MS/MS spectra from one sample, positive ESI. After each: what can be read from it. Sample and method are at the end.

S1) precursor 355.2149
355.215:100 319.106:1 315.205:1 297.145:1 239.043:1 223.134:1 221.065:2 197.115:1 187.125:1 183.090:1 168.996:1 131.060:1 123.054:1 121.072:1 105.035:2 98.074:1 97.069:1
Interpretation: Tentative composition C23H28N2Na+. This scan alone may not settle the call. Observed at 6.6 min.

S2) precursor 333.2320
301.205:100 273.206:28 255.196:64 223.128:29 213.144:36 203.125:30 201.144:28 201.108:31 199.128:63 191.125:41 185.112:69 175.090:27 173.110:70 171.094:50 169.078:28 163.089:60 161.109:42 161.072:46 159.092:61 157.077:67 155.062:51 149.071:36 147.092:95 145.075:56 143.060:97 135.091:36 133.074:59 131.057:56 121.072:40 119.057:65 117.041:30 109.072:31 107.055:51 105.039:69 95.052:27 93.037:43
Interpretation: Neutral losses: CH4O to 301.205. Small ions: 159.092 C10H11N2+, 147.092 C9H11N2+. Possible markers: 159.092 (tryptophan immonium). Formula: undetermined. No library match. Observed at 6.6 min.

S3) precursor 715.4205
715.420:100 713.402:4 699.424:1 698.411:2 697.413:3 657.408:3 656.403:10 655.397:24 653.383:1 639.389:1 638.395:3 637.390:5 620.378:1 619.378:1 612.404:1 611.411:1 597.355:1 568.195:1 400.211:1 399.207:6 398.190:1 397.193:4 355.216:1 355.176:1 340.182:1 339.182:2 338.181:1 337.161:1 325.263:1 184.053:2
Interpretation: Tentative composition C42H60NaO8+. Another ion of the same compound would help confirm this. Observed at 6.6 min.
Fragment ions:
- 597.355 C37H50NaO5+
- 611.411 C41H55O4+
- 637.390 C42H53O5+
- 655.397 C40H56NaO6+
- 715.420 C42H60NaO8+ precursor

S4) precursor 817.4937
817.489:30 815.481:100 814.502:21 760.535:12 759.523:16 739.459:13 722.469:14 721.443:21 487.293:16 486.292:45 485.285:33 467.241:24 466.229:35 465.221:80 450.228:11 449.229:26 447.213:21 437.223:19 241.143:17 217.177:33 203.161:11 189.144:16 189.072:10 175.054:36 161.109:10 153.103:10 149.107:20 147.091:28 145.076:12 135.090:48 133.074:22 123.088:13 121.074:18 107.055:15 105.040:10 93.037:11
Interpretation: Small ions: 149.107 C9H13N2+, 147.091 C9H11N2+, 145.076 C9H9N2+. Formula: undetermined. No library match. Observed at 6.6 min.

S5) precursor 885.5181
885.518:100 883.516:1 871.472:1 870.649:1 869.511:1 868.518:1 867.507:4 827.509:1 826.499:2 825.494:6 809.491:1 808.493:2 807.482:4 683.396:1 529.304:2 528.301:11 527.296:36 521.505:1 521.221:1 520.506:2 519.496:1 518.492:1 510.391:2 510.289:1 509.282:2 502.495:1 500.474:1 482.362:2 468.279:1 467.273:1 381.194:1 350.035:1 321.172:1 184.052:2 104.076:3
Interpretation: Neutral losses: H2O to 867.507, C2H4O2 to 825.494. Formula: undetermined. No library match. Observed at 6.6 min.

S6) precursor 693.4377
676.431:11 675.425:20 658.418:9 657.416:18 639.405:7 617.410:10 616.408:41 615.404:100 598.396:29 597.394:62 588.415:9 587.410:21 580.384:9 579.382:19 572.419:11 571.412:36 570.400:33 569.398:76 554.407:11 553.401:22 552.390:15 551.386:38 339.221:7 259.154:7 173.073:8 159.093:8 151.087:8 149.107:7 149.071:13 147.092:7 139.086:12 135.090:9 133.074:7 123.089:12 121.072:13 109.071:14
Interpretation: Tentative composition C42H61O8+. Observed at 6.7 min.
Fragment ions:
- 259.154 C13H23O5+
- 551.386 C39H51O2+
- 569.398 C39H53O3+
- 579.382 C40H51O3+
- 587.410 C39H55O4+
- 597.394 C40H53O4+
- 615.404 C40H55O5+
- 639.405 C42H55O5+
- 657.416 C42H57O6+
- 675.425 C42H59O7+
- 676.431 C42H60O7+•
Candidates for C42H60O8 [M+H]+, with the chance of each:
- CC(=O)OC1CC(C)=CCCC(C)CC(=O)CC23C(=O)OC(C1C(C)C)C2CC(C)=C1CCC2=CCCC(C)(OC2=O)C(O)CCC(C)=CC13 22%
- other 78%

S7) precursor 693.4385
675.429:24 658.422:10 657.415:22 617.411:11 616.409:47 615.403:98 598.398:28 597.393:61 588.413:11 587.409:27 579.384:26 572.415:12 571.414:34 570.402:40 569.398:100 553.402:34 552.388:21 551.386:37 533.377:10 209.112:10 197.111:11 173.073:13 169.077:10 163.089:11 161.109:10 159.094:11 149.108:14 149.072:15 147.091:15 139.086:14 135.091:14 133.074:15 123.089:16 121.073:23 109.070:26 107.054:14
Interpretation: Tentative composition C42H61O8+. Observed at 6.7 min.

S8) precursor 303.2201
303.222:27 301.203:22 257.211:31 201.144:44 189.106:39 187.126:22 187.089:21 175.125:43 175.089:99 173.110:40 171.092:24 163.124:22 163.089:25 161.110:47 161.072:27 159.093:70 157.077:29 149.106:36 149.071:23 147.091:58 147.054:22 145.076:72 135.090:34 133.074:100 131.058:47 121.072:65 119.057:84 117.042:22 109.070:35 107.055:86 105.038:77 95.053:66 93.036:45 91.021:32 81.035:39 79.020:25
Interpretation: Small ions: 171.092 C11H11N2+. Formula: undetermined. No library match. Observed at 6.8 min.

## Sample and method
Organism: Sarcophyton glaucum
Mass spectrometer: maXis
Sample metadata: extract: dichloromethane-methanol (1:1); latitude and longitude as deposited: 7.54 N, 134.47 E; material: soft coral crude extract; strain: S. glaucum clade F; method: C18 reverse phase, ESI positive, maXis; setting: West Channel
Dataset: Sarcophyton coral samples from Palau
